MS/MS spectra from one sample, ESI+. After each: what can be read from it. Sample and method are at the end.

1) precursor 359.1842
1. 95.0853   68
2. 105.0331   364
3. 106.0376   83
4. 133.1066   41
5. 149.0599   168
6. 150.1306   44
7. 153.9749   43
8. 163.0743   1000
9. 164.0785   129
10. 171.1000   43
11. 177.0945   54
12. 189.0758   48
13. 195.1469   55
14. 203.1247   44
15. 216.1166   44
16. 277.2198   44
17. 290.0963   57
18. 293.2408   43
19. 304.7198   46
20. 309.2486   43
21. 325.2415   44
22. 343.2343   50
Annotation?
Ion formula probably C21H27O5+. Confidence 0.60. Retention 5.4 min.
Peak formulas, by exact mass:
95.0853 C7H11+
105.0331 C7H5O+
149.0599 C9H9O2+
163.0743 C10H11O2+ (C11H16O3 lost)
171.1000 C9H15O3+ (C12H12O2 lost)
189.0758 C8H13O5+ (C13H14 lost)
203.1247 C10H19O4+ (C11H8O lost)
Chance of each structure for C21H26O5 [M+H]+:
Virolin, CC=Cc1ccc(OC(C)C(O)c2ccc(OC)c(OC)c2)c(OC)c1: 0.14
none of these: 0.86

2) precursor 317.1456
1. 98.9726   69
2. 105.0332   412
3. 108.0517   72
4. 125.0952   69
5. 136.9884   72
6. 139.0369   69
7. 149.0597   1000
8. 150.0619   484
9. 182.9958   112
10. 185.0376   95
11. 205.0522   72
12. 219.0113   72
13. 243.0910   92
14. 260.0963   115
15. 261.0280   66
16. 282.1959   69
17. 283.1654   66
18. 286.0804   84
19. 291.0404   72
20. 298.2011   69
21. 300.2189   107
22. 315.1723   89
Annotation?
Ion formula probably C17H21N2O4+. A better scan would help confirm this. Confidence 0.68. Retention 3.6 min.
Peak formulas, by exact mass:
105.0332 C7H5O+
125.0952 C8H13O+ (C9H8N2O3 lost)
139.0369 C7H7O3+ (C10H14N2O lost)
149.0597 C9H9O2+ (C8H12N2O2 lost)

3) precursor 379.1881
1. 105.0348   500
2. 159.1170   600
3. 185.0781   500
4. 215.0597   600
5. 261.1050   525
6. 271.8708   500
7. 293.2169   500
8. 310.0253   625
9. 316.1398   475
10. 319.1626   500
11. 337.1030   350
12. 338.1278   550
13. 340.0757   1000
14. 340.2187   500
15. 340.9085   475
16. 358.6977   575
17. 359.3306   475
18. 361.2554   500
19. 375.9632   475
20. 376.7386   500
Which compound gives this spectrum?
Ion formula C22H28NaO4+; adduct and structure open. Another ion of the same compound would help confirm this. Retention 6.4 min.

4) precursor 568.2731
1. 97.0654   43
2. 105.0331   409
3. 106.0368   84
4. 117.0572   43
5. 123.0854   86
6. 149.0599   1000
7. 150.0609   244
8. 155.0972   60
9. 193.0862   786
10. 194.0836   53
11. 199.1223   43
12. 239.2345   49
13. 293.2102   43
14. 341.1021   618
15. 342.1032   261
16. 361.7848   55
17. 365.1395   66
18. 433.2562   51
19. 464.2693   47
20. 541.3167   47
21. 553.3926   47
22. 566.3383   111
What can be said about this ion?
Ion formula probably C28H42NO11+. Confidence 0.56. Retention 6.0 min.
Peak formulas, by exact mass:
97.0654 C6H9O+
105.0331 C7H5O+
149.0599 C9H9O2+
193.0862 C11H13O3+
239.2345 C16H31O+
293.2102 C18H29O3+
341.1021 C12H21O11+
365.1395 C15H25O10+
433.2562 C25H37O6+ (C3H5NO5 lost)

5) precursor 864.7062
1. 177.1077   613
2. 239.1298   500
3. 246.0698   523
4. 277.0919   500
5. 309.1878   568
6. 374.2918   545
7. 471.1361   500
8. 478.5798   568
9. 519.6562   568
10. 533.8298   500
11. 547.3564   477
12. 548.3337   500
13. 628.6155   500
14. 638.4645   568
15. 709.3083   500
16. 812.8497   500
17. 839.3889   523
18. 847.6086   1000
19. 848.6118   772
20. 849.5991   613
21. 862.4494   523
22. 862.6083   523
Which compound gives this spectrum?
Ion formula probably C55H94NO6+. Retention 6.5 min.

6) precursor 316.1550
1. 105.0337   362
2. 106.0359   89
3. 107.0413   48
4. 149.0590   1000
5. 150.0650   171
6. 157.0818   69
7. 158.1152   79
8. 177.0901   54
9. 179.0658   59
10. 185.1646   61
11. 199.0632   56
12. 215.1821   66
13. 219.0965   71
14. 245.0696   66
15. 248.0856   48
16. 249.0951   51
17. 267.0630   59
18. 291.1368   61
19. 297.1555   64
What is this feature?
Ion formula probably C18H22NO4+. A better scan would help confirm this. Confidence 0.67. Retention 1.4 min.
Peak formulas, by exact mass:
105.0337 C7H5O+
149.0590 C9H9O2+ (C9H13NO2 lost)
158.1152 C8H16NO2+ (C10H6O2 lost)
177.0901 C11H13O2+ (C7H9NO2 lost)

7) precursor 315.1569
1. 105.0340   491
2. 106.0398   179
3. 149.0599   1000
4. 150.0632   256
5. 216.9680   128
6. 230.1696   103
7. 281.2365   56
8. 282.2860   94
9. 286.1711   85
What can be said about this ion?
Ion formula probably C17H24NaO4+. Confidence 0.54. Retention 6.8 min.
Peak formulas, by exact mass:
105.0340 C7H5O+
149.0599 C9H9O2+ (C8H15NaO2 lost)
Chance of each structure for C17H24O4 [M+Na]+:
2-octanoyloxyethyl benzoate, CCCCCCCC(=O)OCCOC(=O)c1ccccc1: 0.20
2-(2-ethylhexanoyloxy)ethyl benzoate, CCCCC(CC)C(=O)OCCOC(=O)c1ccccc1: 0.05
none of these: 0.75

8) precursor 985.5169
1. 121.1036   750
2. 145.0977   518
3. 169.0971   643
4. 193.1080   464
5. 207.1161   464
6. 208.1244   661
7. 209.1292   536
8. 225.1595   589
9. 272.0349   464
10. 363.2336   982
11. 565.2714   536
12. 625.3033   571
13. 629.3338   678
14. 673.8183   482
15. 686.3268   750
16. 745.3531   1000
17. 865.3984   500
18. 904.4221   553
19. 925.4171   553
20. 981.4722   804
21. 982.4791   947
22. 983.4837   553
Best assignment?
Ion formula probably C51H78NaO17+. Another ion of the same compound would help confirm this. Confidence 0.72. Retention 5.8 min.
Peak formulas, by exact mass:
193.1080 C8H17O5+
207.1161 C16H15+

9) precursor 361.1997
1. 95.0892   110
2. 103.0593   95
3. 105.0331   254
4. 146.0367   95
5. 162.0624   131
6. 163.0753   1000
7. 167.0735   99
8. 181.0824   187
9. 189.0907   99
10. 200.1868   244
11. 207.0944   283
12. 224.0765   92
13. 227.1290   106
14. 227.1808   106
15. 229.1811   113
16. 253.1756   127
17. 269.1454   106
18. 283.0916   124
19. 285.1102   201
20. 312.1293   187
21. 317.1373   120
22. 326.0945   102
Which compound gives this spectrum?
Ion formula probably C21H29O5+. A better scan would help confirm this. Confidence 0.75. Retention 2.9 min.
Peak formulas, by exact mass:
105.0331 C7H5O+
163.0753 C10H11O2+ (C11H18O3 lost)
189.0907 C12H13O2+ (C9H16O3 lost)
227.1290 C12H19O4+ (C9H10O lost)
227.1808 C17H23+ (C4H6O5 lost)
229.1811 C13H25O3+ (C8H4O2 lost)
253.1756 C15H25O3+ (C6H4O2 lost)
317.1373 C18H21O5+ (C3H8 lost)

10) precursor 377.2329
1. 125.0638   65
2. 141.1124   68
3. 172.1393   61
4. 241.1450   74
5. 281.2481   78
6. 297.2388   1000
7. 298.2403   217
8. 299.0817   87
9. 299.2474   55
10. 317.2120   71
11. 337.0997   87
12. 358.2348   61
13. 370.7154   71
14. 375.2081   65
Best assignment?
Ion formula probably C20H34NaO5+. Another ion of the same compound would help confirm this. Retention 6.2 min.

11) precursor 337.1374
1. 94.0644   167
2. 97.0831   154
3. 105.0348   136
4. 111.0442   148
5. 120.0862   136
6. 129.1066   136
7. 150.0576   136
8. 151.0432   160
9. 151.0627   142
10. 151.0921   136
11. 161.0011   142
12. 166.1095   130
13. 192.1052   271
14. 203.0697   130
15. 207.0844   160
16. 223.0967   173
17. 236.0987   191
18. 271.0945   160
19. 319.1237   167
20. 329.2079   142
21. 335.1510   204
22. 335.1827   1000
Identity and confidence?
Ion formula probably C19H22NaO4+. Another ion of the same compound would help confirm this. Retention 3.1 min.

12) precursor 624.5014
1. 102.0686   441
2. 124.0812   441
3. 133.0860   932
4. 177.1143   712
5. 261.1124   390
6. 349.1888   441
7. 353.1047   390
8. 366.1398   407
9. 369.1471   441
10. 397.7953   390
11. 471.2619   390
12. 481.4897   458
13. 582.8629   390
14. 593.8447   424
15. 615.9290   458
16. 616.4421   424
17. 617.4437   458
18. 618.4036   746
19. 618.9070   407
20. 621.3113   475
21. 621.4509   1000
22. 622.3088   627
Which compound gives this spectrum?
Ion formula probably C33H70NO9+. The call may need more than this one scan. Retention 6.6 min.

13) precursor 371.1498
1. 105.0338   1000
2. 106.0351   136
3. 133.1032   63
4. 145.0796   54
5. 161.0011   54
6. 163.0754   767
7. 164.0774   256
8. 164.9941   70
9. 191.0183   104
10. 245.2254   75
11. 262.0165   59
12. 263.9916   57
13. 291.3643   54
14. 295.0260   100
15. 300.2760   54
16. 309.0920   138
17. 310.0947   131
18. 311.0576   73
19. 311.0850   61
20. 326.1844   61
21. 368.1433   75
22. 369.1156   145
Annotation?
Ion formula probably C21H23O6+. A better scan would help confirm this. Confidence 0.83. Retention 6.1 min.
Peak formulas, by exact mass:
105.0338 C7H5O+
163.0754 C10H11O2+

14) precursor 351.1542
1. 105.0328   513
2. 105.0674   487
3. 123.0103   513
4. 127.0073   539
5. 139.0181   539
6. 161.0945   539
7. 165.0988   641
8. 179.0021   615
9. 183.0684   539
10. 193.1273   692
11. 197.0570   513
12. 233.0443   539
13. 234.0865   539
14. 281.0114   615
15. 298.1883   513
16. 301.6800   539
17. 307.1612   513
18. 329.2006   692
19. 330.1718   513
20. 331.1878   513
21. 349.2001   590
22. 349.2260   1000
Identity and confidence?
Ion formula probably C20H24NaO4+. Another ion of the same compound would help confirm this. Retention 5.7 min.

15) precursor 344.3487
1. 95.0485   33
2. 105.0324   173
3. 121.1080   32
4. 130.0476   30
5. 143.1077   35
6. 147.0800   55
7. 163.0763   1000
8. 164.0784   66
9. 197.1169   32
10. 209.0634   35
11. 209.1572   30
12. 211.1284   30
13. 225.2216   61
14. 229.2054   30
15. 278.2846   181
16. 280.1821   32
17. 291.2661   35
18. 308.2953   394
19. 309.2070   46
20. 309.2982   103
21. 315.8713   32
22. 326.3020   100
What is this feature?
Ion formula probably C21H46NO2+. A better scan would help confirm this. Retention 5.2 min.

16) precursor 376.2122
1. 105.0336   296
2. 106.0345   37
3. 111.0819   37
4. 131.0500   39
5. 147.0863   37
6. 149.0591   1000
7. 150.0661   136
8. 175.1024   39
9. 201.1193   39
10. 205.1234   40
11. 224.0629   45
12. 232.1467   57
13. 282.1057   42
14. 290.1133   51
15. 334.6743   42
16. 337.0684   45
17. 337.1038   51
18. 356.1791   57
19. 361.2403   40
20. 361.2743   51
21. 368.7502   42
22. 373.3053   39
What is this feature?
Ion formula probably C21H30NO5+. Confidence 0.73. Retention 5.4 min.
Peak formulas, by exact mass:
105.0336 C7H5O+
149.0591 C9H9O2+
205.1234 C13H17O2+ (C8H13NO3 lost)

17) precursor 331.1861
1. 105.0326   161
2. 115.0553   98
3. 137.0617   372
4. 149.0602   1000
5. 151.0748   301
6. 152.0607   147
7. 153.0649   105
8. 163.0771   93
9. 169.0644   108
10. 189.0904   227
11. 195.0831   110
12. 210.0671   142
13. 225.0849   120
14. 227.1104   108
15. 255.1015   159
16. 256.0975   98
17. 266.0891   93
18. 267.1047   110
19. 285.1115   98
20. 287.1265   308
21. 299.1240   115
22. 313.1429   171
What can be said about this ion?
Ion formula probably C18H28NaO4+. Another ion of the same compound would help confirm this. Confidence 0.59. Retention 2.8 min.
Peak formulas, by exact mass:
105.0326 C7H5O+
115.0553 C9H7+
149.0602 C9H9O2+ (C9H19NaO2 lost)
151.0748 C9H11O2+ (C9H17NaO2 lost)
169.0644 C12H9O+ (C6H19NaO3 lost)
189.0904 C12H13O2+ (C6H15NaO2 lost)
287.1265 C15H20NaO4+ (C3H8 lost)

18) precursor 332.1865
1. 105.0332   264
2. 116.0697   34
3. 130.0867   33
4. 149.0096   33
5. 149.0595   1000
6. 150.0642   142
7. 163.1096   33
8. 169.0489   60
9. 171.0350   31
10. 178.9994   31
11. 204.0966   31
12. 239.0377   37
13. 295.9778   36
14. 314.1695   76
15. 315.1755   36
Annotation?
Ion formula probably C19H26NO4+. Confidence 0.76. Retention 1.0 min.
Peak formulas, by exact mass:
105.0332 C7H5O+
149.0595 C9H9O2+ (C10H17NO2 lost)
169.0489 C8H9O4+ (C11H17N lost)

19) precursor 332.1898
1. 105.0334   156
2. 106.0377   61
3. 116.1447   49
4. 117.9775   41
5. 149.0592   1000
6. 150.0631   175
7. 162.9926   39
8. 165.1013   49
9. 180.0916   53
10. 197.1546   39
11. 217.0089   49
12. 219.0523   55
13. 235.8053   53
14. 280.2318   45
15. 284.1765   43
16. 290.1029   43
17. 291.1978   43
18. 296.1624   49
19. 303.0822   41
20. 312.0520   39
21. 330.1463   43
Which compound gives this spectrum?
Ion formula probably C19H26NO4+. Confidence 0.76. Retention 1.4 min.
Peak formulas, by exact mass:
105.0334 C7H5O+
149.0592 C9H9O2+ (C10H17NO2 lost)
296.1624 C19H22NO2+ (2 H2O lost)

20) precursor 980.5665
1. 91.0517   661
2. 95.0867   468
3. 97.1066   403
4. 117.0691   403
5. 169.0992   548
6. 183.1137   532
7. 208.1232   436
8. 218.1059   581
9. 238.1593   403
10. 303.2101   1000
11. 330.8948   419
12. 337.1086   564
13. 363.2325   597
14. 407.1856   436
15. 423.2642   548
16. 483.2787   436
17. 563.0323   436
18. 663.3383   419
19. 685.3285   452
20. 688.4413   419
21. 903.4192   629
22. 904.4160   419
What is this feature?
Ion formula probably C51H82NO17+. A better scan would help confirm this. Confidence 0.73. Retention 5.9 min.
Peak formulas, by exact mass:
95.0867 C7H11+
117.0691 C9H9+
169.0992 C13H13+
183.1137 C14H15+
238.1593 C17H20N+
303.2101 C23H27+
423.2642 C31H35O+
483.2787 C22H43O11+
685.3285 C30H53O17+
Chance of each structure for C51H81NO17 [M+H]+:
CCCCOC(=O)C1C(O)CC2(O)CC(O)CC(O)C(O)CCC(O)CC(O)CC(=O)OC(C)C(C)C(O)C(C)C=CC=CC=CC=CC=CC=CC=CC(OC3OC(C)C(O)C(N)C3O)CC1O2: 0.24
CCCCOC(=O)C1C(O)CC2OC1CC(OC1OC(C)C(O)C(N)C1O)C=CC=CC=CC=CC=CC=CC=CC(C)C(O)C(C)C(C)OC(=O)CC(O)CC(O)CCC(O)C(O)CC(O)C2O: 0.06
none of these: 0.70

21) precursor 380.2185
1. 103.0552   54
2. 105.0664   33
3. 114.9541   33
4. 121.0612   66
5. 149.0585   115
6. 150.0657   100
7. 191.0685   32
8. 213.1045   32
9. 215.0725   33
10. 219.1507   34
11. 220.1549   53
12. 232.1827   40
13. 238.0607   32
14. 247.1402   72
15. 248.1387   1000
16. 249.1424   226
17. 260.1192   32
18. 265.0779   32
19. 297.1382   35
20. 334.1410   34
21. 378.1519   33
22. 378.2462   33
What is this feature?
Ion formula probably C19H30N3O5+. Confidence 0.82. Retention 3.0 min.
Peak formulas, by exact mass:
103.0552 C8H7+
121.0612 C3H9N2O3+
149.0585 C9H9O2+
150.0657 C7H8N3O+
220.1549 C10H22NO4+ (C9H8N2O lost)
248.1387 C13H18N3O2+ (C6H12O3 lost)

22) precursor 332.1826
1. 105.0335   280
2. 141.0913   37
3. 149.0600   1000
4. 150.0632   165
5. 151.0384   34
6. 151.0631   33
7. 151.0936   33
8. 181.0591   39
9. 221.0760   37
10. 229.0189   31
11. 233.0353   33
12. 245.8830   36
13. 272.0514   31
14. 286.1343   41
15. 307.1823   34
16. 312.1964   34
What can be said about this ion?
Ion formula probably C19H26NO4+. A better scan would help confirm this. Confidence 0.70. Retention 0.9 min.
Peak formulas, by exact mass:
105.0335 C7H5O+
149.0600 C9H9O2+ (C10H17NO2 lost)

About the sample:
Organism or sample type: Homo sapiens
Acquired on: maXis
Preparation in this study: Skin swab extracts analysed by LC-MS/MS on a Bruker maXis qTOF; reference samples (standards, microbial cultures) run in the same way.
This injection: material: skin swab
Study: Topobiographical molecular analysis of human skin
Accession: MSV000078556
